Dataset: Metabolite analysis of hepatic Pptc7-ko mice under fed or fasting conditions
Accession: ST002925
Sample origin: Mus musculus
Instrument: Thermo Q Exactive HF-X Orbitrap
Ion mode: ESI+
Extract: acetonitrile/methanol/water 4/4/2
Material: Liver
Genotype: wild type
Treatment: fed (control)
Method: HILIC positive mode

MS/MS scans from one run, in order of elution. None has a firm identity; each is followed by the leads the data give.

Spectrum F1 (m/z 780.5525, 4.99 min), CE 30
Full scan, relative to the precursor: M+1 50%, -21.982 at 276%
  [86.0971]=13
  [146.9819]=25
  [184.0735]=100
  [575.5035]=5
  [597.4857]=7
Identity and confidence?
Tentative composition C42H80NNaO8P+. This ion alone may not settle the call. Estimated probability 0.88.
Fragment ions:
- 86.0971: C5H12N+
- 146.9819: C2H5NaO4P+
- 575.5035: C35H68NaO4+

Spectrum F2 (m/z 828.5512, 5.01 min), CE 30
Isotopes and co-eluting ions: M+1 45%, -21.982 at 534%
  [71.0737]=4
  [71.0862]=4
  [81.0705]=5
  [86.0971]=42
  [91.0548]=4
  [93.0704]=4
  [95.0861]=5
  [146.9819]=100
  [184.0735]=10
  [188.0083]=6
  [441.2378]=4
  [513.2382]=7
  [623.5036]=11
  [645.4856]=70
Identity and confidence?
Likely formula C46H80NO8P ([M+Na]+, ion C46H80NNaO8P+). Likely class: Glycerophospholipids. Estimated probability 0.88.
Fragment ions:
- 81.0705: C6H9+
- 86.0971: C5H12N+
- 91.0548: C7H7+
- 95.0861: C7H11+
- 146.9819: C2H5NaO4P+
- 188.0083: C4H8NNaO4P+
- 513.2382: C27H39NaO6P+
- 645.4856: C34H71NaO7P+ (C12H9NO lost)

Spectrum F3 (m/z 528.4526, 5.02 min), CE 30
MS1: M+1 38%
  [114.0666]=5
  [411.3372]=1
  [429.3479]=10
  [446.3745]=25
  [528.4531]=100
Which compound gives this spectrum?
Formula candidates: C33H58N3O2+ (90% of fragment height). Top candidate: [M+H]+ of C33H57N3O2. Under C33H58N3O2+: fragments: 446.3745 C27H48N3O2+, 429.3479 C27H45N2O2+, 114.0666 C4H8N3O+.

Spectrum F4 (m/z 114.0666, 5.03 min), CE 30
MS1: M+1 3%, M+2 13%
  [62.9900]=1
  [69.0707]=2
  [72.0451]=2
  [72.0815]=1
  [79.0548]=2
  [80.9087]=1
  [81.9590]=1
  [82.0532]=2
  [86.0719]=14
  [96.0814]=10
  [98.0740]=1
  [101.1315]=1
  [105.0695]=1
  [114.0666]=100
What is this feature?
Likely Creatinine, CN1CC(=O)NC1=N (C4H7N3O, [M+H]+).

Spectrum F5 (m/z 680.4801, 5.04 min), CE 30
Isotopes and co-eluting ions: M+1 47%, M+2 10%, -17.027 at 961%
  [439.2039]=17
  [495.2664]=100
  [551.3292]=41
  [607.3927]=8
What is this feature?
Tentatively Tris(2,4-di-tert-butylphenyl)phosphate, CC(C)(C)c1ccc(OP(=O)(Oc2ccc(C(C)(C)C)cc2C(C)(C)C)Oc2ccc(C(C)(C)C)cc2C(C)(C)C)c(C(C)(C)C)c1 or a related isomer (C42H63O4P, [M+NH4]+). Estimated probability 0.63.
Fragment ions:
- 439.2039: C26H32O4P+
- 495.2664: C30H40O4P+ (C12H27N lost)
- 551.3292: C34H48O4P+ (C8H19N lost)
- 607.3927: C38H56O4P+ (C4H11N lost)
Ranked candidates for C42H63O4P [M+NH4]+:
- Tris(2,4-di-tert-butylphenyl)phosphate, CC(C)(C)c1ccc(OP(=O)(Oc2ccc(C(C)(C)C)cc2C(C)(C)C)Oc2ccc(C(C)(C)C)cc2C(C)(C)C)c(C(C)(C)C)c1, p=0.31
- something else, p=0.69

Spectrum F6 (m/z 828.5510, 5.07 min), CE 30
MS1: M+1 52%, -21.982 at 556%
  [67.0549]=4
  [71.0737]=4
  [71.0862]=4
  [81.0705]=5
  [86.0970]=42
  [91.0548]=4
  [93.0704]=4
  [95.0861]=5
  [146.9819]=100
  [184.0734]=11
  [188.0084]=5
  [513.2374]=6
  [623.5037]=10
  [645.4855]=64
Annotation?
Likely formula C46H80NO8P ([M+Na]+, ion C46H80NNaO8P+). Likely class: Glycerophospholipids. Estimated probability 0.88.
Fragment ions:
- 81.0705: C6H9+
- 86.0970: C5H12N+
- 95.0861: C7H11+
- 146.9819: C2H5NaO4P+
- 188.0084: C4H8NNaO4P+
- 645.4855: C34H71NaO7P+ (C12H9NO lost)

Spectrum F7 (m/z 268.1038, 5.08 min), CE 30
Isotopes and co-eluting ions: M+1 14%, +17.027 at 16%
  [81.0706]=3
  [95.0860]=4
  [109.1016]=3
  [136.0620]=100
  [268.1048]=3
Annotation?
Tentatively Adenosine, Nc1ncnc2c1ncn2C1OC(CO)C(O)C1O or a related isomer (C10H13N5O4, [M+H]+). Likely class: Purine nucleosides. Estimated probability 0.63.
Fragment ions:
- 136.0620: C5H6N5+ (C5H8O4 lost)
- 268.1048: C10H14N5O4+ (precursor)
Ranked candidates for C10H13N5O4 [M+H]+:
- Adenosine, Nc1ncnc2c1ncn2C1OC(CO)C(O)C1O, p=0.37
- something else, p=0.63

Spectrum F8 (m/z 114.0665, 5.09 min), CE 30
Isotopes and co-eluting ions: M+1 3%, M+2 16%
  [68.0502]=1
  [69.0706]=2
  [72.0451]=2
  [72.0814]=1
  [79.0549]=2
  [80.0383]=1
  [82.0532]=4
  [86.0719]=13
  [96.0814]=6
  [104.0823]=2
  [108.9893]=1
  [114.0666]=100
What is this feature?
Likely Creatinine, CN1CC(=O)NC1=N (C4H7N3O, [M+H]+). Estimated probability 0.74.
Fragment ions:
- 72.0451: C3H6NO+ (CH2N2 lost)
- 86.0719: C3H8N3+ (CO lost)
- 114.0666: C4H8N3O+ (precursor)
Ranked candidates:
- Creatinine, CN1CC(=O)NC1=N as [M+H]+, p=0.74
- Creatine, CN(CC(=O)O)C(=N)N as [M+H-H2O]+, p=0.05
- something else, p=0.21

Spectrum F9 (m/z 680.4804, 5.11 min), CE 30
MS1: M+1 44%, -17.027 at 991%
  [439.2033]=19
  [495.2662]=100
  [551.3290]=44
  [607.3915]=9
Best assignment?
Tentative composition C42H67NO4P+.

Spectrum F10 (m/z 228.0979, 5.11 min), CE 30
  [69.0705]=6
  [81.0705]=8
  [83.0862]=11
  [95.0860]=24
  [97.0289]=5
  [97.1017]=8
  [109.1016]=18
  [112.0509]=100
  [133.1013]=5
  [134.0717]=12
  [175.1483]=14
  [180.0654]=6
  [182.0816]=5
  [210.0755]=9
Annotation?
Likely Deoxycytidine, N=c1ccn(C2CC(O)C(CO)O2)c(O)n1 (C9H13N3O4, [M+H]+). Estimated probability 0.76. The spectrum may be mixed.
Fragment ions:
- 69.0705: C5H9+ (C4H5N3O4 lost)
- 81.0705: C6H9+ (C3H5N3O4 lost)
- 83.0862: C6H11+ (C3H3N3O4 lost)
- 95.0860: C7H11+ (C2H3N3O4 lost)
- 97.0289: C5H5O2+ (C4H9N3O2 lost)
- 97.1017: C7H13+ (C2HN3O4 lost)
- 109.1016: C8H13+ (CHN3O4 lost)
- 112.0509: C4H6N3O+ (C5H8O3 lost)
- 134.0717: C7H8N3+ (C2H6O4 lost)
Ranked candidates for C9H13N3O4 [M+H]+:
- Deoxycytidine, N=c1ccn(C2CC(O)C(CO)O2)c(O)n1, p=0.76
- something else, p=0.24

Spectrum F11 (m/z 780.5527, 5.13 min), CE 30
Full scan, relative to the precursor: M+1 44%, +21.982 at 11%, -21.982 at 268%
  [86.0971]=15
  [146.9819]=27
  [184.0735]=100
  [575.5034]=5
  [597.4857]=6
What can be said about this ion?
Tentative composition C42H80NNaO8P+. This ion alone may not settle the call. Estimated probability 0.87.
Fragment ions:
- 86.0971: C5H12N+
- 146.9819: C2H5NaO4P+
- 575.5034: C35H68NaO4+

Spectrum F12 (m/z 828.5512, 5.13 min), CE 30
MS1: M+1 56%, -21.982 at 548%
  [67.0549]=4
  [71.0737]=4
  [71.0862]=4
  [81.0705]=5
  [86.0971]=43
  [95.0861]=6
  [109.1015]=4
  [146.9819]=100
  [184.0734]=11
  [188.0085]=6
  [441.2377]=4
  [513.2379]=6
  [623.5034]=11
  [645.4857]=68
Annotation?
Likely formula C46H80NO8P ([M+Na]+, ion C46H80NNaO8P+). Estimated probability 0.88.
Fragment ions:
- 71.0862: C5H11+
- 81.0705: C6H9+
- 86.0971: C5H12N+
- 95.0861: C7H11+
- 146.9819: C2H5NaO4P+
- 188.0085: C4H8NNaO4P+
- 645.4857: C34H71NaO7P+ (C12H9NO lost)

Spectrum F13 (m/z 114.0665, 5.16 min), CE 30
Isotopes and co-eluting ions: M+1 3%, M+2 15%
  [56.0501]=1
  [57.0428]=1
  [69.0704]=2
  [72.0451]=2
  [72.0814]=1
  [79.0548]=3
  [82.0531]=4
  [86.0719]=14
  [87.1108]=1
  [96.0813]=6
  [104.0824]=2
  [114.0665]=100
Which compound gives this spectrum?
Tentatively Creatinine, CN1CC(=O)NC1=N or a related isomer (C4H7N3O, [M+H]+).

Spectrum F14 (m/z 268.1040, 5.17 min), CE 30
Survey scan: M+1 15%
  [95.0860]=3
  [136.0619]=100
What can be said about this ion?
Likely Adenosine, Nc1ncnc2c1ncn2C1OC(CO)C(O)C1O (C10H13N5O4, [M+H]+). Likely class: Purine nucleosides. Estimated probability 0.79.
Fragment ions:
- 136.0619: C5H6N5+ protonated adenine
Ranked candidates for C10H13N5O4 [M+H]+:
- Adenosine, Nc1ncnc2c1ncn2C1OC(CO)C(O)C1O, p=0.79
- something else, p=0.21

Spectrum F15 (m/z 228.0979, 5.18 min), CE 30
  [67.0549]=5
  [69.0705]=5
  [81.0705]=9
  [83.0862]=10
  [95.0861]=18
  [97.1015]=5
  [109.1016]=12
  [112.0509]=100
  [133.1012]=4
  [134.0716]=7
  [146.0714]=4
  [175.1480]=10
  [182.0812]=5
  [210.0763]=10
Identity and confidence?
Likely Deoxycytidine, N=c1ccn(C2CC(O)C(CO)O2)c(O)n1 (C9H13N3O4, [M+H]+). Likely class: Pyrimidine nucleosides. Estimated probability 0.77. The spectrum may be mixed.
Fragment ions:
- 67.0549: C5H7+ (C4H7N3O4 lost)
- 69.0705: C5H9+ (C4H5N3O4 lost)
- 81.0705: C6H9+ (C3H5N3O4 lost)
- 83.0862: C6H11+ (C3H3N3O4 lost)
- 95.0861: C7H11+ (C2H3N3O4 lost)
- 97.1015: C7H13+ (C2HN3O4 lost)
- 109.1016: C8H13+ (CHN3O4 lost)
- 112.0509: C4H6N3O+ (C5H8O3 lost)
- 134.0716: C7H8N3+ (C2H6O4 lost)
Ranked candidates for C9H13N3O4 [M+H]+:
- Deoxycytidine, N=c1ccn(C2CC(O)C(CO)O2)c(O)n1, p=0.77
- something else, p=0.23
